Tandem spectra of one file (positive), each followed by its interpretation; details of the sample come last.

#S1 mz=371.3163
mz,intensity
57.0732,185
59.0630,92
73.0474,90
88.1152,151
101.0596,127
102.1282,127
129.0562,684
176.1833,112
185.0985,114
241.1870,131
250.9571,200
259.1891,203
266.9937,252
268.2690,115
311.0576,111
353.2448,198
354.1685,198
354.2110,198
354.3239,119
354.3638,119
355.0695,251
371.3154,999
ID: Best ion formula, uncertain: C22H43O4+. tR 11.6 min.

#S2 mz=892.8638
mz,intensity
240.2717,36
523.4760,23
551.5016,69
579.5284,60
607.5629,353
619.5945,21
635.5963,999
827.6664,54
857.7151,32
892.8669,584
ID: Best ion formula, uncertain: C57H114NO5+. tR 11.7 min.
Annotated peaks: 551.5016: C35H67O4+; 607.5629: C39H75O4+; 635.5963: C41H79O4+; 892.8669: C57H114NO5+ (precursor)

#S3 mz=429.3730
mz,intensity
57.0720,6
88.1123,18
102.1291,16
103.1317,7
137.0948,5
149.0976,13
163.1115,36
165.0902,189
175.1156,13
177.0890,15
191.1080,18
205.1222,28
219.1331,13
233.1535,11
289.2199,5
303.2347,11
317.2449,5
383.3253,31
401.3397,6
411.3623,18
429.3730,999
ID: The ion is C29H49O2+. A better scan would help confirm this. tR 11.8 min.
Annotated peaks: 163.1115: C11H15O+; 165.0902: C10H13O2+; 205.1222: C13H17O2+; 233.1535: C15H21O2+; 411.3623: C29H47O+ loss of H2O; 429.3730: C29H49O2+ (precursor)
Possible structures for C29H48O2 [M+H]+ (probability): 23% Cc1c(C)c2c(c(C)c1O)CCC(C)(C=CCC(C)CCCC(C)CCCC(C)C)O2; 77% something else

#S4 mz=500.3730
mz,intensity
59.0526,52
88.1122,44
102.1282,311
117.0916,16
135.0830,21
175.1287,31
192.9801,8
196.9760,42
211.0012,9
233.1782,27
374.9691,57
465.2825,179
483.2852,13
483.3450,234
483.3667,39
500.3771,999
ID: Precursor loses NH3 to 483.3450. By mass alone: 117.0916 C6H13O2+, 102.1282 C6H16N+, 88.1122 C5H14N+. tR 13.1 min.

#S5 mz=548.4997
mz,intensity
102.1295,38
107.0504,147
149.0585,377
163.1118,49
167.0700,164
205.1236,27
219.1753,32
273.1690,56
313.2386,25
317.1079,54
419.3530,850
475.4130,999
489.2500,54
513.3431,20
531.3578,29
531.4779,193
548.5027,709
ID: Likely Irganox 1076, CCCCCCCCCCCCCCCCCCOC(=O)CCc1cc(C(C)(C)C)c(O)c(C(C)(C)C)c1 or a close isomer (C35H62O3, [M+NH4]+). tR 14.4 min.
Annotated peaks: 163.1118: C11H15O+; 167.0700: C9H11O3+; 419.3530: C27H47O3+; 475.4130: C31H55O3+ loss of C4H11N; 531.4779: C35H63O3+ loss of NH3; 548.5027: C35H66NO3+ (precursor)
Possible structures for C35H62O3 [M+NH4]+ (probability): 39% Irganox 1076, CCCCCCCCCCCCCCCCCCOC(=O)CCc1cc(C(C)(C)C)c(O)c(C(C)(C)C)c1; 3% octadecyl 3-(2,3-ditert-butyl-4-hydroxyphenyl)propanoate, CCCCCCCCCCCCCCCCCCOC(=O)CCc1ccc(O)c(C(C)(C)C)c1C(C)(C)C; 58% something else

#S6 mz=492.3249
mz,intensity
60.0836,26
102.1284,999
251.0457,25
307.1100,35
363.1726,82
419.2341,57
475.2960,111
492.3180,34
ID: Formula candidates: C28H47NO4P+ 0.52; C27H46N3O3S+ 0.46. Under C28H47NO4P+: fragment formulas: 475.2960 C28H44O4P+, 419.2341 C24H36O4P+, 363.1726 C20H28O4P+. tR 15.9 min.

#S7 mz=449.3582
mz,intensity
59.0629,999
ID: The ion is C26H50NaO4+. Another ion of the same compound would help confirm this. tR 16.0 min.

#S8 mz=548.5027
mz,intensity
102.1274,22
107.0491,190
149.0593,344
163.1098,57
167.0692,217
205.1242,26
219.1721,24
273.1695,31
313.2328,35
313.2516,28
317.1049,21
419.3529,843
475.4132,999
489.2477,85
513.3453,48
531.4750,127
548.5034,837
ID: Likely Irganox 1076, CCCCCCCCCCCCCCCCCCOC(=O)CCc1cc(C(C)(C)C)c(O)c(C(C)(C)C)c1 or a close isomer (C35H62O3, [M+NH4]+). tR 16.2 min.
Annotated peaks: 107.0491: C7H7O+; 149.0593: C9H9O2+; 167.0692: C9H11O3+; 419.3529: C27H47O3+; 475.4132: C31H55O3+ loss of C4H11N; 531.4750: C35H63O3+ loss of NH3; 548.5034: C35H66NO3+ (precursor)
Possible structures for C35H62O3 [M+NH4]+ (probability): 39% Irganox 1076, CCCCCCCCCCCCCCCCCCOC(=O)CCc1cc(C(C)(C)C)c(O)c(C(C)(C)C)c1; 3% octadecyl 3-(2,3-ditert-butyl-4-hydroxyphenyl)propanoate, CCCCCCCCCCCCCCCCCCOC(=O)CCc1ccc(O)c(C(C)(C)C)c1C(C)(C)C; 58% something else

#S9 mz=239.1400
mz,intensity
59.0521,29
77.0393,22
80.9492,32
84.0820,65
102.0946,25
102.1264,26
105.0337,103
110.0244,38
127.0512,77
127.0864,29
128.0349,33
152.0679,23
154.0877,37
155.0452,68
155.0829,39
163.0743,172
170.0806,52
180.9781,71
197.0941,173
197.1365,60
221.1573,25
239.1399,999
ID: Precursor loses C3H6 to 197.0941. By mass alone: 128.0349 C5H6NO3+, 110.0244 C5H4NO2+, 77.0393 C6H5+. tR 16.4 min.

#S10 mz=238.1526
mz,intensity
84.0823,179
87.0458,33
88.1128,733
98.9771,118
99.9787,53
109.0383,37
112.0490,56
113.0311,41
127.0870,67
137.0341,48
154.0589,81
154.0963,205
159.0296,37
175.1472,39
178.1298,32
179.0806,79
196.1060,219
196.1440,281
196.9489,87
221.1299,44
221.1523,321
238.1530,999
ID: Precursor loses C3H6 to 196.1060. By mass alone: 127.0870 C6H11N2O+, 88.1128 C5H14N+. tR 16.5 min.

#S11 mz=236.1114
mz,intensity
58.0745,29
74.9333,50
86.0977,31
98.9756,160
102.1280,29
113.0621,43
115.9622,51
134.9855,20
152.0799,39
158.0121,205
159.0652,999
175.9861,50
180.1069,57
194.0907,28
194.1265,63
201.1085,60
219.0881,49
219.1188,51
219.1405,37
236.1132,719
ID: Formula candidates: C9H18NO6+ 0.10. tR 17.3 min.

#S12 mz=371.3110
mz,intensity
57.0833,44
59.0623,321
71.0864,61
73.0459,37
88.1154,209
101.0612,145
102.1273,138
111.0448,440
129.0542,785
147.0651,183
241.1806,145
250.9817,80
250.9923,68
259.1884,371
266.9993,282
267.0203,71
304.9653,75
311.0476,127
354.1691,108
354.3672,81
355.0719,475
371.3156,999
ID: By mass alone: 111.0448 C6H7O2+, 102.1273 C6H16N+, 71.0864 C5H11+. tR 17.6 min.

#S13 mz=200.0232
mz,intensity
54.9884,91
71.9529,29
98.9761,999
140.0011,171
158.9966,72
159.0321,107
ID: Reads as calcium adduct ion (CaC6H10NO4+). tR 17.8 min.

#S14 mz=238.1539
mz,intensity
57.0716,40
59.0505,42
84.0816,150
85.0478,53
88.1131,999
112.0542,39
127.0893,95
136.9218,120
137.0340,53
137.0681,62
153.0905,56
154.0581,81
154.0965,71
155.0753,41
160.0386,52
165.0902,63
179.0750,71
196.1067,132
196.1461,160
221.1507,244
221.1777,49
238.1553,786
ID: Precursor loses C3H6 to 196.1067. By mass alone: 154.0965 C7H12N3O+, 84.0816 C5H10N+. tR 17.8 min.

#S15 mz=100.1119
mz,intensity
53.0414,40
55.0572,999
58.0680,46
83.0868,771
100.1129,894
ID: Best ion formula, uncertain: C6H14N+. A better scan would help confirm this. tR 17.9 min.

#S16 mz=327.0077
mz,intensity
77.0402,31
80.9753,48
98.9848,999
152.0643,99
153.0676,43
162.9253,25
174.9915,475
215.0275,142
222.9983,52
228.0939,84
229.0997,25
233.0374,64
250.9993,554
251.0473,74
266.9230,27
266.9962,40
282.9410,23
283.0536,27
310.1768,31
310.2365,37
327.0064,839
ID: C9H19Cl3O4P+; most likely C9H18Cl3O4P as [M+H]+. No structure assigned. tR 18.0 min.

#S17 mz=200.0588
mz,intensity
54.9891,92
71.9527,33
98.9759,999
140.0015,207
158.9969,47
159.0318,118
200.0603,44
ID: Reads as calcium adduct ion (CaC7H14NO3+). tR 18.0 min.

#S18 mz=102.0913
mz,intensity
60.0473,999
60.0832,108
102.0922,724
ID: Best ion formula, uncertain: C5H12NO+. tR 18.0 min.

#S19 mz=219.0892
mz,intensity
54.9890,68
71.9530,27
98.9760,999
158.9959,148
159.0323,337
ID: Likely metal adduct ion. tR 18.0 min.

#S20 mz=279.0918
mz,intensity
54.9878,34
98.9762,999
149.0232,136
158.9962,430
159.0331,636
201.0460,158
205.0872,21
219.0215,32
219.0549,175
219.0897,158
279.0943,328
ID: Likely metal adduct ion. tR 18.1 min.

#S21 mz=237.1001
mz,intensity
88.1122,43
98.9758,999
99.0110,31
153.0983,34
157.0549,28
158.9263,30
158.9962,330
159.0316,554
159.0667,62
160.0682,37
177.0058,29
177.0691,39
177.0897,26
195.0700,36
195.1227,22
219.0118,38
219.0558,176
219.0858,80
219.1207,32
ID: Likely metal adduct ion. tR 18.1 min.

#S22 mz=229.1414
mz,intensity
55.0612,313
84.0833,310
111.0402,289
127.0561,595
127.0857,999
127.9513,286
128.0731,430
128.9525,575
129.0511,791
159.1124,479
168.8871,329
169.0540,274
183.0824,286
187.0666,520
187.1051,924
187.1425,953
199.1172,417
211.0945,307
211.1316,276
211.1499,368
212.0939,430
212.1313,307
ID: Precursor loses H2O to 211.1316. tR 18.2 min.

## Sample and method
Organism: Homo sapiens
Material: plasma
Dataset: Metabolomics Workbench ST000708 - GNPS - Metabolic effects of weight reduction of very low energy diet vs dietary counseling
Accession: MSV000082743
